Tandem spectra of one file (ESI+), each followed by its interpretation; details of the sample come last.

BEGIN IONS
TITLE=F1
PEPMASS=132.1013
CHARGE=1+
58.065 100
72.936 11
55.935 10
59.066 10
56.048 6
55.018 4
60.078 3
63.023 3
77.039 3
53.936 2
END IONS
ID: C6H14NO2+; most likely C6H13NO2 as [M+H]+. No structure assigned. Likely class: Carboxylic acids and derivatives. Elutes at 34 s.
Peaks: 58.065 C3H8N+

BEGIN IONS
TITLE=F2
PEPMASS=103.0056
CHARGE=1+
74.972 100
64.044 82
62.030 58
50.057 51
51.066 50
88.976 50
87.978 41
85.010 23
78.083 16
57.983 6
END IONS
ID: Likely inorganic or metal-containing ion. A better scan would help confirm this. Elutes at 34 s.

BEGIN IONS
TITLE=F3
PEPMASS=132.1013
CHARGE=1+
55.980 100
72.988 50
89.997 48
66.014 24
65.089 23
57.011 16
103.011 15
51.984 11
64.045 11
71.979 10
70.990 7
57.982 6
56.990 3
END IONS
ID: Ion formula C6H14NO2+; adduct and structure open. Much of the strong signal is not assigned to this ion. Elutes at 36 s.

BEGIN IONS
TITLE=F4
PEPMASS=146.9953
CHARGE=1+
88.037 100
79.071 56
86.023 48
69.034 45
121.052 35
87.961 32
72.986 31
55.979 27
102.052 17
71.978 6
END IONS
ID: Likely inorganic or metal-containing ion. A better scan would help confirm this. Elutes at 34 s.

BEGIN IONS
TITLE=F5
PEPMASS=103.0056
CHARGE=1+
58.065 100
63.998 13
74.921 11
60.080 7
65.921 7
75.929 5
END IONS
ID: Likely inorganic or metal-containing ion. A better scan would help confirm this. Elutes at 34 s.

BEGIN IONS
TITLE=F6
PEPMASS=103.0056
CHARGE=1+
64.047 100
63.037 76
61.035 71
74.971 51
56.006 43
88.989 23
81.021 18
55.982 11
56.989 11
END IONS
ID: Likely inorganic or metal-containing ion. A better scan would help confirm this. Elutes at 32 s.

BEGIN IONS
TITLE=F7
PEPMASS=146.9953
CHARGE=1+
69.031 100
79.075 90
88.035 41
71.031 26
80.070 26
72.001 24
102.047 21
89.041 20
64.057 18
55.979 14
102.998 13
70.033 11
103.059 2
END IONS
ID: Tentative composition C4H4ClN2O2+. A better scan would help confirm this. Much of the strong signal is not assigned to this ion. Elutes at 37 s.

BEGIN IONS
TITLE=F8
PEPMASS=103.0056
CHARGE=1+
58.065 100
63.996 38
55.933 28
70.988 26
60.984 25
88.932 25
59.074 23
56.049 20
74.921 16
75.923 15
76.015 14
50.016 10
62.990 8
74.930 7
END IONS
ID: Likely inorganic or metal-containing ion. A better scan would help confirm this. Elutes at 33 s.

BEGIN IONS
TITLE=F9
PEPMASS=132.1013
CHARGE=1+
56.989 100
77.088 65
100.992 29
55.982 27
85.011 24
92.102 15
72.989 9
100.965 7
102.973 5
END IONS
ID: Ion formula C6H14NO2+; adduct and structure open. Much of the strong signal is not assigned to this ion. Elutes at 33 s.

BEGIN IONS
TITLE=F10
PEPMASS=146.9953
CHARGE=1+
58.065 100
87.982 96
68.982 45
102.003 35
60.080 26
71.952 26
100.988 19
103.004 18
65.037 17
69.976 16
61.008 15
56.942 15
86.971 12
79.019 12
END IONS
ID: Likely inorganic or metal-containing ion. A better scan would help confirm this. Elutes at 36 s.

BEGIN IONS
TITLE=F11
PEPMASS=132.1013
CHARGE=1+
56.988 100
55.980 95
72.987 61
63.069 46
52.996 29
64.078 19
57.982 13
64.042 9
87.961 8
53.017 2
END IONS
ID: Ion formula C6H14NO2+; adduct and structure open. Much of the strong signal is not assigned to this ion. Elutes at 37 s.

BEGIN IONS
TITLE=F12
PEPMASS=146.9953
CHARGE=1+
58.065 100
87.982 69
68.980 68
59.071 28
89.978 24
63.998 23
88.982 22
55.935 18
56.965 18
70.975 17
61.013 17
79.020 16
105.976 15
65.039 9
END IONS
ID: Likely inorganic or metal-containing ion. A better scan would help confirm this. Elutes at 35 s.

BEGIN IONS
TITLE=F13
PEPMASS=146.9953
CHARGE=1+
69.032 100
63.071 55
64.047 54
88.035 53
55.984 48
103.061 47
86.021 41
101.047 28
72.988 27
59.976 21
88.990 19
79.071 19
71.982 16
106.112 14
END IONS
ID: Likely inorganic or metal-containing ion. A better scan would help confirm this. Elutes at 33 s.

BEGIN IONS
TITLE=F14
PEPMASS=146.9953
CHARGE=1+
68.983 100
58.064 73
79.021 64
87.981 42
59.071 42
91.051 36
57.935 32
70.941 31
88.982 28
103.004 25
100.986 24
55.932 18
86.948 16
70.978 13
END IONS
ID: Likely inorganic or metal-containing ion. A better scan would help confirm this. Elutes at 35 s.

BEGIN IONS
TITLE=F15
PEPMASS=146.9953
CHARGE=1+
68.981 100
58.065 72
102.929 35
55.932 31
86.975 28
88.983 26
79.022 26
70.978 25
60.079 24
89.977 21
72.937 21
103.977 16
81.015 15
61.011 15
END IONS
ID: Likely inorganic or metal-containing ion. A better scan would help confirm this. Elutes at 36 s.

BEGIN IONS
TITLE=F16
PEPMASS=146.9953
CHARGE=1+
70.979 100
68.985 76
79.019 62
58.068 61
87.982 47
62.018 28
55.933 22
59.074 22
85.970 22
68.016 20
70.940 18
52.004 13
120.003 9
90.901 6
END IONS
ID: Likely inorganic or metal-containing ion. A better scan would help confirm this. Elutes at 31 s.

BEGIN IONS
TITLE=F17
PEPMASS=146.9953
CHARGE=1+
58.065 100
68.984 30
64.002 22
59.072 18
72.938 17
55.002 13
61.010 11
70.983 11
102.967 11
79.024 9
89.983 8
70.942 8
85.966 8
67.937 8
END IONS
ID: Likely inorganic or metal-containing ion. A better scan would help confirm this. Elutes at 30 s.

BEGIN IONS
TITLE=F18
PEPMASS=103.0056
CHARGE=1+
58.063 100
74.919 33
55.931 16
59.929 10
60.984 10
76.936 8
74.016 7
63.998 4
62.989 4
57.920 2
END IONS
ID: Likely inorganic or metal-containing ion. A better scan would help confirm this. Elutes at 36 s.

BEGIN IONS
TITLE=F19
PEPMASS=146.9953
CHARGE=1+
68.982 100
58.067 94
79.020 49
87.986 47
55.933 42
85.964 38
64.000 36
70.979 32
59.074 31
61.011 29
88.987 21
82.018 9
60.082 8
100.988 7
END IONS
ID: Likely inorganic or metal-containing ion. A better scan would help confirm this. Elutes at 34 s.

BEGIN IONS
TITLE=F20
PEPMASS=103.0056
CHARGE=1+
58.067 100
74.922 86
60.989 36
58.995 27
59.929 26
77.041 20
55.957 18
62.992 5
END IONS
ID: Likely inorganic or metal-containing ion. A better scan would help confirm this. Elutes at 30 s.

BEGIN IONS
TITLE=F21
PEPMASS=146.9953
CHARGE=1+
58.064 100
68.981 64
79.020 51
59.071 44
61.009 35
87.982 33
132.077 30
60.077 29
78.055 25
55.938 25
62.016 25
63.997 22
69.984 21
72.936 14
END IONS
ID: Likely inorganic or metal-containing ion. A better scan would help confirm this. Elutes at 33 s.

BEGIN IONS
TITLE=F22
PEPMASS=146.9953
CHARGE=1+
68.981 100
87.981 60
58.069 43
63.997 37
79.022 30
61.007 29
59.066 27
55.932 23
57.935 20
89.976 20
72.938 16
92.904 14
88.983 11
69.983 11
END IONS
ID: Likely inorganic or metal-containing ion. A better scan would help confirm this. Elutes at 31 s.

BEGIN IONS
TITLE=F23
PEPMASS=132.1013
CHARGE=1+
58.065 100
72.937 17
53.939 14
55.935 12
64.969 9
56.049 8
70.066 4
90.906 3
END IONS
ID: C6H14NO2+; most likely C6H13NO2 as [M+H]+. No structure assigned. Likely class: Carboxylic acids and derivatives. Elutes at 33 s.
Peaks: 70.066 C4H8N+; 58.065 C3H8N+; 56.049 C3H6N+

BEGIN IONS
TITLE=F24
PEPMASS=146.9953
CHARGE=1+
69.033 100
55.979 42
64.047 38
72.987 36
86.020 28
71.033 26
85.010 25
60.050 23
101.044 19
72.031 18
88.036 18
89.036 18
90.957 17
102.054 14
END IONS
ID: Tentative composition C4H4ClN2O2+. A better scan would help confirm this. Much of the strong signal is not assigned to this ion. Elutes at 36 s.

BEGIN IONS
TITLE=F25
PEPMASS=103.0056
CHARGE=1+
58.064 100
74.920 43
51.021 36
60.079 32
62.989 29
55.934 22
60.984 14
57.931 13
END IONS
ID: Likely inorganic or metal-containing ion. A better scan would help confirm this. Elutes at 35 s.

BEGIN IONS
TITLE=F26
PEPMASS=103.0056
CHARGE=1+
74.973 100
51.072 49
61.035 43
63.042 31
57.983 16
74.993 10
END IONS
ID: Likely inorganic or metal-containing ion. A better scan would help confirm this. Elutes at 32 s.

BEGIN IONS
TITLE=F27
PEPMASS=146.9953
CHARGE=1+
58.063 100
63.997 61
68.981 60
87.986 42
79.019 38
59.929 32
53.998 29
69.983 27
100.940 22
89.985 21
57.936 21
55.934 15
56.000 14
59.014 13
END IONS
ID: Likely inorganic or metal-containing ion. A better scan would help confirm this. Elutes at 33 s.

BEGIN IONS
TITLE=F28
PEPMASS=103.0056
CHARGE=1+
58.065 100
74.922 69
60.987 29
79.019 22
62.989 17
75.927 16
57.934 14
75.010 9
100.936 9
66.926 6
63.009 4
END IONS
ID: Likely inorganic or metal-containing ion. A better scan would help confirm this. Elutes at 33 s.

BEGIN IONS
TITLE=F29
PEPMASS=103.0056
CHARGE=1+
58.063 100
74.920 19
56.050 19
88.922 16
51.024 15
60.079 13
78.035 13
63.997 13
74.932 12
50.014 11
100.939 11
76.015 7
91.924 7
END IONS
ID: Likely inorganic or metal-containing ion. A better scan would help confirm this. Elutes at 31 s.

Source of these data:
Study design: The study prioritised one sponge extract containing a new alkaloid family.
Run type: standard
Method: UPLC-QTOF MS/MS, Agilent 6545
Dataset: Marine Specimens Lab
